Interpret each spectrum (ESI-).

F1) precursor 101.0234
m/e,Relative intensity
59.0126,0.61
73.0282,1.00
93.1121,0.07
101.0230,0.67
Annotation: Ion formula C4H5O3-; adduct and structure open. This scan alone may not settle the call. The spectrum may be mixed. Retention time: 319 s. Collision energy 40.
Annotated peaks: 59.0126: C2H3O2- (C2H2O lost); 73.0282: C3H5O2- (CO lost); 101.0230: C4H5O3- (precursor)

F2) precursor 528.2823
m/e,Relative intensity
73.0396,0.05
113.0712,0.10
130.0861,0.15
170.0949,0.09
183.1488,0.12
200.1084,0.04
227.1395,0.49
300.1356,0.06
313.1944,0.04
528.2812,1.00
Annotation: [M-H]- of C27H39N5O6; a weak lead is CCC(C)C(NC(=O)C1CCCN1C(=O)C(Cc1ccccc1)NC(=O)C1CCCN1C(=O)CN)C(=O)O or something close to it. Likely class: Polypeptides. Retention time: 319 s. Collision energy 40.
Ranked candidates for C27H39N5O6 [M-H]-: CC(C)CC(NC(=O)C1CCCN1C(=O)C(Cc1ccccc1)NC(=O)C1CCCN1C(=O)CN)C(=O)O (0.16); CCC(C)C(NC(=O)C1CCCN1C(=O)C(Cc1ccccc1)NC(=O)C1CCCN1C(=O)CN)C(=O)O (0.08); none of these (0.76)
Annotated peaks: 73.0396: C2H5N2O-; 113.0712: C5H9N2O-; 130.0861: C6H12NO2-; 170.0949: C12H12N-; 183.1488: C10H19N2O-; 227.1395: C11H19N2O3-; 313.1944: C24H25-; 528.2812: C27H38N5O6- (precursor)

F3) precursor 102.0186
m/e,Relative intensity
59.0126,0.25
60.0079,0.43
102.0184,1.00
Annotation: Best ion formula, uncertain: C3H4NO3-. Retention time: 319 s. Collision energy 40.
Annotated peaks: 59.0126: C2H3O2- (HNCO lost); 60.0079: CH2NO2- (C2H2O lost); 102.0184: C3H4NO3- (precursor)
